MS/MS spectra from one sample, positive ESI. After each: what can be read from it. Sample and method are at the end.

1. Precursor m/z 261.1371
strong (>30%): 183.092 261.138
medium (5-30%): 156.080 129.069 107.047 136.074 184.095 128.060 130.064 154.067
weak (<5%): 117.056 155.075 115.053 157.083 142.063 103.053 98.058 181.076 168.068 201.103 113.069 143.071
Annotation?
Tentatively 2,5-dibenzylpyrazine, c1ccc(Cc2cnc(Cc3ccccc3)cn2)cc1 or a related isomer (C18H16N2, [M+H]+). Confidence 0.57. Retention time: 1.7 min.
Chance of each structure for C18H16N2 [M+H]+: 2,5-dibenzylpyrazine, c1ccc(Cc2cnc(Cc3ccccc3)cn2)cc1 18% | 4,6-dibenzylpyrimidine, c1ccc(Cc2cc(Cc3ccccc3)ncn2)cc1 4% | not listed 78%
Assigned peaks: 261.138 = C18H17N2+ precursor | 183.092 = C12H11N2+ loss of C6H6 | 156.080 = C11H10N+ loss of C7H7N | 130.064 = C9H8N+ loss of C9H9N | 129.069 = C10H9+ loss of C8H8N2 | 115.053 = C9H7+ loss of C9H10N2

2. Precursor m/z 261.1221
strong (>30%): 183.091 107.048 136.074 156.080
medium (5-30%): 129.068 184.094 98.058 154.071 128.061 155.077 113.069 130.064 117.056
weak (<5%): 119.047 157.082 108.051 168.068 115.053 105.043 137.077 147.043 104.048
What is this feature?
Tentatively cyclo(tyrosyl-prolyl), O=C1NC(Cc2ccc(O)cc2)C(=O)N2CCCC12 or a related isomer (C14H16N2O3, [M+H]+). Likely class: Carboxylic acids and derivatives. Confidence 0.65. Retention time: 2.4 min.
Chance of each structure for C14H16N2O3 [M+H]+: cyclo(tyrosyl-prolyl), O=C1NC(Cc2ccc(O)cc2)C(=O)N2CCCC12 65% | O=C1NC2CCCN(C2=O)C1Cc1ccc(O)cc1 5% | O=C1CN2C(=O)C(CCC2Cc2ccc(O)cc2)N1 4% | not listed 26%
Assigned peaks: 183.091 = C12H11N2+ loss of C2H6O3 | 156.080 = C11H10N+ loss of C3H7NO3 | 136.074 = C8H10NO+ loss of C6H7NO2 | 130.064 = C9H8N+ loss of C5H9NO3 | 129.068 = C10H9+ loss of C4H8N2O3 | 119.047 = C8H7O+ loss of C6H10N2O2 | 113.069 = C5H9N2O+ loss of C9H8O2 | 107.048 = C7H7O+ loss of C7H10N2O2 | 98.058 = C5H8NO+ loss of C9H9NO2

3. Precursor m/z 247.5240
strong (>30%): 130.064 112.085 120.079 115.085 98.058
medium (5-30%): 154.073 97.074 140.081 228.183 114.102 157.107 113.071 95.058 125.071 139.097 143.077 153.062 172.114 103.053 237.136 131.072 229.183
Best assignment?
No confident formula. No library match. Retention time: 3.1 min.

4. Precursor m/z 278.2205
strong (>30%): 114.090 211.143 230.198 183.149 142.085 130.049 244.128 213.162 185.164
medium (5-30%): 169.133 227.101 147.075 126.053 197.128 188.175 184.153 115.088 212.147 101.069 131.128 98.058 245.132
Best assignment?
Fragments with one fitting formula: 101.069 C4H9N2O+. No confident formula. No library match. Retention time: 4.1 min.

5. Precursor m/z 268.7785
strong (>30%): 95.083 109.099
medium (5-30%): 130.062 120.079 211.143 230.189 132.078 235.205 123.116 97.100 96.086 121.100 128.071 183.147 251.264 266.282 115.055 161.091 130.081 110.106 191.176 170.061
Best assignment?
No confident formula. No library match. Retention time: 4.1 min.

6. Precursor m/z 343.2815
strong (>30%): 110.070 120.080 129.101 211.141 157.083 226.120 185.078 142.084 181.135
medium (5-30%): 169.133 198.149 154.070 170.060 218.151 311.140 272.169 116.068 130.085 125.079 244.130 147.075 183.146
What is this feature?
Fragments with one fitting formula: 116.068 C5H10NO2+. No confident formula. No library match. Retention time: 4.2 min.

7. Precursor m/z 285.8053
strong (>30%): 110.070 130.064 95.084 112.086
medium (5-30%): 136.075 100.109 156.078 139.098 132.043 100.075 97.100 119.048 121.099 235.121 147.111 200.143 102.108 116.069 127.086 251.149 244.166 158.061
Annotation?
No confident formula. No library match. Retention time: 4.2 min.

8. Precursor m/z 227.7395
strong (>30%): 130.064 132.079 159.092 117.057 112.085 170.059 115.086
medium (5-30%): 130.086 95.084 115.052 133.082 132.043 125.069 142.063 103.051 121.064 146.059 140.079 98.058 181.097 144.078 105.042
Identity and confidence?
No confident formula. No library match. Retention time: 4.3 min.

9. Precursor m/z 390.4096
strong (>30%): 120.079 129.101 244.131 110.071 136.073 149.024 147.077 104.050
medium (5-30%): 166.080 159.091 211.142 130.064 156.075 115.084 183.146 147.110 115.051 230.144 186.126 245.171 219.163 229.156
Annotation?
Fragments with one fitting formula: 147.110 C6H15N2O2+, 115.084 C5H11N2O+. No confident formula. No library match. Retention time: 4.3 min.

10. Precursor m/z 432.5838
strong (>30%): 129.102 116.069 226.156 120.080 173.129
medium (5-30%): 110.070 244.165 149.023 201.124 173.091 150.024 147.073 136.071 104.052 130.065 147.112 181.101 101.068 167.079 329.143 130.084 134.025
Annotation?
Fragments with one fitting formula: 147.073 C5H11N2O3+, 116.069 C5H10NO2+, 101.068 C4H9N2O+. No confident formula. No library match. Retention time: 4.3 min.

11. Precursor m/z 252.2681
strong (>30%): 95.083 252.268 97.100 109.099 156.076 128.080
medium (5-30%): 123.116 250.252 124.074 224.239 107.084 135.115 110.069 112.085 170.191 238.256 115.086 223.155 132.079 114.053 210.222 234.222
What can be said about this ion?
Ion formula probably C17H34N+. Confidence 0.80. Retention time: 4.4 min.
Assigned peaks: 252.268 = C17H34N+ precursor | 210.222 = C14H28N+ loss of C3H6 | 135.115 = C10H15+ loss of C7H19N | 123.116 = C9H15+ loss of C8H19N | 109.099 = C8H13+ loss of C9H21N | 107.084 = C8H11+ loss of C9H23N | 97.100 = C7H13+ loss of C10H21N | 95.083 = C7H11+ loss of C10H23N

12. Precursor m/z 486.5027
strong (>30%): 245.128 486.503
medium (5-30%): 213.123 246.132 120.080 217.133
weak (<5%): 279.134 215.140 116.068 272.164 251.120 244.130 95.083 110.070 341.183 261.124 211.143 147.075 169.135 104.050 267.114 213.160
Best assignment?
Formula candidates: C34H64N+ 0.20. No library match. Retention time: 4.4 min.

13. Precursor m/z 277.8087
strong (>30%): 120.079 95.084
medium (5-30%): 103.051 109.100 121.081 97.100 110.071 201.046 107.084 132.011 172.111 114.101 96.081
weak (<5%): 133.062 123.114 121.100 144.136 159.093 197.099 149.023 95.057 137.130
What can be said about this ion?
No confident formula. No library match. Retention time: 4.4 min.

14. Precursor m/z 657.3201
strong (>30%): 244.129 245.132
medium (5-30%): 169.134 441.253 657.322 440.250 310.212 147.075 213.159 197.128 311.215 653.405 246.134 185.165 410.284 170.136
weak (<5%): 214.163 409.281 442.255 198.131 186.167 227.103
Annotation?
C30H46N6NaO9+; most likely C30H46N6O9 as [M+Na]+. No structure assigned. This ion alone may not settle the call. Confidence 0.88. Retention time: 4.4 min.
Assigned peaks: 657.322 = C30H46N6NaO9+ precursor | 185.165 = C10H21N2O+ | 169.134 = C9H17N2O+

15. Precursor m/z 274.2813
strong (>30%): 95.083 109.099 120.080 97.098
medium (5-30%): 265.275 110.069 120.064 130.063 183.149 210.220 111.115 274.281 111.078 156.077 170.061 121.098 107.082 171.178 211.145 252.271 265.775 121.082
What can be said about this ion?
No confident formula. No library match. Retention time: 4.5 min.

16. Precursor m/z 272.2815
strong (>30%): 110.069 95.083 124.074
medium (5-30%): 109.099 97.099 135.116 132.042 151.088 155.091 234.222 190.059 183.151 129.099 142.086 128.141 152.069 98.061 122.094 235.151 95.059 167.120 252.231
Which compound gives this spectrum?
No confident formula. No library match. Retention time: 4.5 min.

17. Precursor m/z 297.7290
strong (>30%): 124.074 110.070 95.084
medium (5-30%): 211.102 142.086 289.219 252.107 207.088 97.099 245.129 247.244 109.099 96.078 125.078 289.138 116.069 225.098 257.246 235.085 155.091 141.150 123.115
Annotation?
Fragments with one fitting formula: 97.099 C7H13+. No confident formula. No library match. Retention time: 4.6 min.

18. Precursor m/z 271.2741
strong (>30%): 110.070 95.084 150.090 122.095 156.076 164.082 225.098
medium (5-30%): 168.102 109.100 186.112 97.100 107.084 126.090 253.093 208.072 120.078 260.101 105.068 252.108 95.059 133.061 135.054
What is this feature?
Fragments with one fitting formula: 97.100 C7H13+. No confident formula. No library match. Retention time: 4.7 min.

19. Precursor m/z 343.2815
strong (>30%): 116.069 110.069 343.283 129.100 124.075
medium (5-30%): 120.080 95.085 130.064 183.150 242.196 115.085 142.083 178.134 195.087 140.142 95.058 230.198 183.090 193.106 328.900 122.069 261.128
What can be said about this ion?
Fragments with one fitting formula: 140.142 C9H18N+, 116.069 C5H10NO2+, 115.085 C5H11N2O+. No confident formula. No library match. Retention time: 4.9 min.

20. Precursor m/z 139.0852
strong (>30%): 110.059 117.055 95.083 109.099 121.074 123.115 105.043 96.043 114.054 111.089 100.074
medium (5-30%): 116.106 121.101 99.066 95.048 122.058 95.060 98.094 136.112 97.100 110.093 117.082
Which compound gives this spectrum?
Ion formula probably C7H11N2O+. Some main peaks are unassigned, so the spectrum may be mixed. Retention time: 4.9 min.

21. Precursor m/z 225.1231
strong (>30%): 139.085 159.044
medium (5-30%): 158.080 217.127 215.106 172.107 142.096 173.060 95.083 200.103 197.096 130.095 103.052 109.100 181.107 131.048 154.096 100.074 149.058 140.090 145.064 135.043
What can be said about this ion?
Ion formula probably C11H17N2O3+. This scan alone may not settle the call. Confidence 0.61. Retention time: 5.0 min.
Chance of each structure for C11H13NO3 [M+NH4]+: N-acetylphenylalanine, CC(=O)NC(Cc1ccccc1)C(=O)O 10% | not listed 90%
Assigned peaks: 158.080 = C7H12NO3+ loss of C4H5N | 149.058 = C9H9O2+ loss of C2H8N2O | 145.064 = C10H9O+ loss of CH8N2O2 | 139.085 = C7H11N2O+ loss of C4H6O2 | 135.043 = C8H7O2+ loss of C3H10N2O | 131.048 = C9H7O+ loss of C2H10N2O2 | 109.100 = C8H13+ loss of C3H4N2O3 | 103.052 = C8H7+ loss of C3H10N2O3 | 100.074 = C5H10NO+ loss of C6H7NO2 | 95.083 = C7H11+ loss of C4H6N2O3

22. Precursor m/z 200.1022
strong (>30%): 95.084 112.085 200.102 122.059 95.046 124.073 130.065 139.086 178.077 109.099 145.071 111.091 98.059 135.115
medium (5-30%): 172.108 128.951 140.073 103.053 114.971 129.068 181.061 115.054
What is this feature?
Precursor loses CO to 172.108. Formula candidates: C8H14N3O3+ 0.70. The first would be C8H13N3O3 as [M+H]+. Assuming C8H14N3O3+: main product ions: 172.108 C7H14N3O2+, 139.086 C7H11N2O+, 122.059 C7H8NO+, 112.085 C5H10N3+, 111.091 C6H11N2+, 98.059 C5H8NO+, 95.084 C7H11+. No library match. Retention time: 5.0 min.

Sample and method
Organism: Xenorhabdus
MS platform: impact
Preparation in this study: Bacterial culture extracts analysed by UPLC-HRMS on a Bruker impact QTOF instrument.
Dataset: Xenorhabdus Photorhabdus GoetheUni
MassIVE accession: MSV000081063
